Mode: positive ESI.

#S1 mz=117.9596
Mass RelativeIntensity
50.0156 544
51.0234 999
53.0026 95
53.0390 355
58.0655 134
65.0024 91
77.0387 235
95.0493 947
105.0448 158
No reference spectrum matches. Formula: undetermined. Eluted at 13.9 min.

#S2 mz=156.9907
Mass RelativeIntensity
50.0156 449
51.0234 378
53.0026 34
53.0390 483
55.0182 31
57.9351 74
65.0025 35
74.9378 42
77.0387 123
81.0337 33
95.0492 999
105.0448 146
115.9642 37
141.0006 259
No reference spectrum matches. Formula: undetermined. Eluted at 13.9 min.

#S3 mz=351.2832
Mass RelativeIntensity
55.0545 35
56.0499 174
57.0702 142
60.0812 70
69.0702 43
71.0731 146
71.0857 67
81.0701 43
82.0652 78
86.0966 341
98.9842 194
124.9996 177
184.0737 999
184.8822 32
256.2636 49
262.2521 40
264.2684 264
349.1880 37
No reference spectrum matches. Formula: undetermined. Small ions: 86.0966 C5H12N+, 82.0652 C5H8N+, 71.0857 C5H11+, 60.0812 C3H10N+, 57.0702 C4H9+, 56.0499 C3H6N+. Eluted at 13.9 min.

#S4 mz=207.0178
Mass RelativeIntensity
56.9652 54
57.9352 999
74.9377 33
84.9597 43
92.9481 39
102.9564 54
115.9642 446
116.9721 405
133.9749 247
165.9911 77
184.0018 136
Likely inorganic or metal-containing ion. (p = 0.80). Eluted at 13.9 min.

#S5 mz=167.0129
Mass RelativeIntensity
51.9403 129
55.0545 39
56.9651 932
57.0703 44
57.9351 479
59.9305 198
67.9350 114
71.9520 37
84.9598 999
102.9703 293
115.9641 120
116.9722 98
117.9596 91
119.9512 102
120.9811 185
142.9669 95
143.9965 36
Likely inorganic or metal-containing ion. (p = 0.80). Eluted at 13.9 min.

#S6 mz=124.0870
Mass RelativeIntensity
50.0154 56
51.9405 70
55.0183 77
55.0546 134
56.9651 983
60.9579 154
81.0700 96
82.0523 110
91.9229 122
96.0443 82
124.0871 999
Likely inorganic or metal-containing ion. (p = 0.80). Eluted at 13.9 min.

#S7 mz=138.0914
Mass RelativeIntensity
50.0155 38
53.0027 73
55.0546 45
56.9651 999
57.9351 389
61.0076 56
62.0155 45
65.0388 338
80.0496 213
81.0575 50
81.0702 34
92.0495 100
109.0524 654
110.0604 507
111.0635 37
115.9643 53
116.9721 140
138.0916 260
Ion formula C8H12NO+; adduct and structure open. (p = 0.98). Eluted at 13.9 min.
Annotated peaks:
- 53.0027 C3HO+ (C5H11N lost)
- 55.0546 C4H7+ (C4H5NO lost)
- 65.0388 C5H5+ (C3H7NO lost)
- 80.0496 C5H6N+ (C3H6O lost)
- 92.0495 C6H6N+ (C2H6O lost)
- 109.0524 C6H7NO+•
- 110.0604 C6H8NO+ (C2H4 lost)
- 138.0916 C8H12NO+ (precursor)

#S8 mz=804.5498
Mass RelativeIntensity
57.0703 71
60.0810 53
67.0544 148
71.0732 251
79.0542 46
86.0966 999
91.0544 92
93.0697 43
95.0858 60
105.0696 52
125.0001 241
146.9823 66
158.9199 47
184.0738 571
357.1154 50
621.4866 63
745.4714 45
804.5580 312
Tentatively the lipid PC 36:4 (C44H80NO8P, [M+Na]+). The call may need more than this one scan. (p = 0.52). Eluted at 13.9 min.
Annotated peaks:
- 57.0703 C4H9+
- 60.0810 C3H10N+
- 67.0544 C5H7+
- 79.0542 C6H7+
- 86.0966 C5H12N+
- 91.0544 C7H7+
- 93.0697 C7H9+
- 95.0858 C7H11+
- 105.0696 C8H9+
- 146.9823 C2H5NaO4P+
- 804.5580 C44H80NNaO8P+ (precursor)

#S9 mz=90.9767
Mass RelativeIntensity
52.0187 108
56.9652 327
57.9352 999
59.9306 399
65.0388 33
Likely inorganic or metal-containing ion. (p = 0.80). Eluted at 13.9 min.

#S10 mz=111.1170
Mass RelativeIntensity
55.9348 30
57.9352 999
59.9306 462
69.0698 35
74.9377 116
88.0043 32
Tentative composition C8H15+. Possibly formed in the source. Much of the strong signal is not assigned to this ion. Eluted at 13.9 min.

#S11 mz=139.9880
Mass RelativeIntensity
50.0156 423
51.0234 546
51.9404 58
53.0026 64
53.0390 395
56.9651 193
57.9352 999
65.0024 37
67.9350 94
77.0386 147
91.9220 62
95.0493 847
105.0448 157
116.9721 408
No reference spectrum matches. Formula: undetermined. Eluted at 14.0 min.

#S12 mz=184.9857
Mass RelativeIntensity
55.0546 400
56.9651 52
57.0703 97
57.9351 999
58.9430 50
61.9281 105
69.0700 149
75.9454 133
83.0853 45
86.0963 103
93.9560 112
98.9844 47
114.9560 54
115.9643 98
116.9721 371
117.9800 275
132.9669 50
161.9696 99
Likely inorganic or metal-containing ion. (p = 0.80). Eluted at 14.0 min.

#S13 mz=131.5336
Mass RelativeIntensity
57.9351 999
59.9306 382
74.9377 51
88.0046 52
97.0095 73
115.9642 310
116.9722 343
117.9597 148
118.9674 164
Likely inorganic or metal-containing ion. (p = 0.80). Eluted at 14.0 min.

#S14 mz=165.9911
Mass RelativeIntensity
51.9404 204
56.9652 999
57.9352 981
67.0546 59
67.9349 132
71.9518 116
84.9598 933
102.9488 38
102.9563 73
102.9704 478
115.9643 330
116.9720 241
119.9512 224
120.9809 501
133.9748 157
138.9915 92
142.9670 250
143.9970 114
Likely inorganic or metal-containing ion. (p = 0.80). Eluted at 14.0 min.

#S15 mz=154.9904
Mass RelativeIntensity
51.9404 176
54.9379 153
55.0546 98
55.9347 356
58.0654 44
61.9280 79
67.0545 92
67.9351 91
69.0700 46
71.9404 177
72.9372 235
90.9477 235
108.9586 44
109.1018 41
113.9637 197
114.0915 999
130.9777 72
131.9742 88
Likely inorganic or metal-containing ion. (p = 0.80). Eluted at 14.0 min.

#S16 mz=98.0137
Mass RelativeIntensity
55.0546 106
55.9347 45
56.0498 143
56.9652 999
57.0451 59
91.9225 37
Likely inorganic or metal-containing ion. (p = 0.80). Eluted at 14.0 min.

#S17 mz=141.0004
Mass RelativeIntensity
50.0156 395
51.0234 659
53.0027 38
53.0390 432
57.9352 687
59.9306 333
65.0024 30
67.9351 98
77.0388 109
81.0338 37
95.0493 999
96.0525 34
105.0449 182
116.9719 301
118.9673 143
Ion formula C6H5O2S+; adduct and structure open. Much of the strong signal is not assigned to this ion. Eluted at 14.0 min.

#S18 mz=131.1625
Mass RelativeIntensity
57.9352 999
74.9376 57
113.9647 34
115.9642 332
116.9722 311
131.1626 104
Likely inorganic or metal-containing ion. (p = 0.80). Eluted at 14.0 min.

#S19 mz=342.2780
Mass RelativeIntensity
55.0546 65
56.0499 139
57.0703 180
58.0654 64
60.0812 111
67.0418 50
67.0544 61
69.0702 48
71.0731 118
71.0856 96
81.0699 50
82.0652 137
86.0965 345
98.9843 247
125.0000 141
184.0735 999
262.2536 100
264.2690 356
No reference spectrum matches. Formula: undetermined. Small ions: 86.0965 C5H12N+, 82.0652 C5H8N+, 71.0856 C5H11+, 67.0544 C5H7+, 60.0812 C3H10N+, 58.0654 C3H8N+, 57.0703 C4H9+, 56.0499 C3H6N+, 55.0546 C4H7+. Eluted at 14.1 min.

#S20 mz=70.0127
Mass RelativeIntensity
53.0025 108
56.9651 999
Likely inorganic or metal-containing ion. This scan alone may not settle the call. (p = 0.78). Eluted at 14.1 min.

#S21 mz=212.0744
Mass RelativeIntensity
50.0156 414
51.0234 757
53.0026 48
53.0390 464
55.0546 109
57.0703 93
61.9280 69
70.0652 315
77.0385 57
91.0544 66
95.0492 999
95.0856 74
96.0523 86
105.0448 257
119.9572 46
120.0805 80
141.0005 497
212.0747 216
Tentative composition C10H14NO2S+. (p = 0.54). Eluted at 14.1 min.
Chance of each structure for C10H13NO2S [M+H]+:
- 1-(benzenesulfonyl)pyrrolidine, O=S(=O)(c1ccccc1)N1CCCC1 44%
- something else 56%
Annotated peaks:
- 50.0156 C4H2+•
- 51.0234 C4H3+ (C6H11NO2S lost)
- 53.0026 C3HO+ (C7H13NOS lost)
- 53.0390 C4H5+ (C6H9NO2S lost)
- 55.0546 C4H7+ (C6H7NO2S lost)
- 57.0703 C4H9+ (C6H5NO2S lost)
- 70.0652 C4H8N+ (C6H6O2S lost)
- 77.0385 C6H5+ (C4H9NO2S lost)
- 91.0544 C7H7+ (C3H7NO2S lost)
- 95.0492 C6H7O+ (C4H7NOS lost)
- 95.0856 C7H11+ (C3H3NO2S lost)
- 120.0805 C8H10N+ (C2H4O2S lost)
- 141.0005 C6H5O2S+ (C4H9N lost)
- 212.0747 C10H14NO2S+ (precursor)

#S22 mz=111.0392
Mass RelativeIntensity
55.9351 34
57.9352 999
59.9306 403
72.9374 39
Likely inorganic or metal-containing ion. (p = 0.80). Eluted at 14.1 min.

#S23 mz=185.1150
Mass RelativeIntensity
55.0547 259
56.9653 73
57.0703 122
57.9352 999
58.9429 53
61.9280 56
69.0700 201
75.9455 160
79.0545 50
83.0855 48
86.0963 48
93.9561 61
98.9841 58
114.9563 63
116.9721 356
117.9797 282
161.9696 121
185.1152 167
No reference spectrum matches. Formula: undetermined. Small ions: 57.0703 C4H9+. Eluted at 14.1 min.

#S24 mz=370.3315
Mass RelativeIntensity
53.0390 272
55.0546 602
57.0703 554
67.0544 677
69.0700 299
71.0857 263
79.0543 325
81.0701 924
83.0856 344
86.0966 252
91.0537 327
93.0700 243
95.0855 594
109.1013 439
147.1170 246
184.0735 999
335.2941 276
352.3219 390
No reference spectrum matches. Formula: undetermined. Precursor loses H2O to 352.3219, H2O + NH3 to 335.2941. Small ions: 147.1170 C11H15+, 109.1013 C8H13+, 95.0855 C7H11+, 93.0700 C7H9+, 86.0966 C5H12N+, 83.0856 C6H11+, 81.0701 C6H9+, 79.0543 C6H7+, 71.0857 C5H11+, 69.0700 C5H9+, 67.0544 C5H7+, 57.0703 C4H9+, 55.0546 C4H7+, 53.0390 C4H5+. Eluted at 14.1 min.

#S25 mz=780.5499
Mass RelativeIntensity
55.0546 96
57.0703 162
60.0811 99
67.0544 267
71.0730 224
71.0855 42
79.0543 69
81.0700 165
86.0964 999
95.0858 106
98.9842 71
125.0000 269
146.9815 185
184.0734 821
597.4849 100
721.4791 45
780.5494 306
Tentatively the lipid PC 34:2 (C42H80NO8P, [M+Na]+). Another ion of the same compound would help confirm this. (p = 0.67). Eluted at 14.1 min.
Annotated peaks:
- 55.0546 C4H7+
- 57.0703 C4H9+
- 60.0811 C3H10N+
- 67.0544 C5H7+
- 71.0855 C5H11+
- 79.0543 C6H7+
- 81.0700 C6H9+
- 86.0964 C5H12N+
- 95.0858 C7H11+
- 146.9815 C2H5NaO4P+
- 721.4791 C39H71NaO8P+ (C3H9N lost)
- 780.5494 C42H80NNaO8P+ (precursor)

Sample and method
Organism: Homo sapiens
Acquired on: Q Exactive
Sample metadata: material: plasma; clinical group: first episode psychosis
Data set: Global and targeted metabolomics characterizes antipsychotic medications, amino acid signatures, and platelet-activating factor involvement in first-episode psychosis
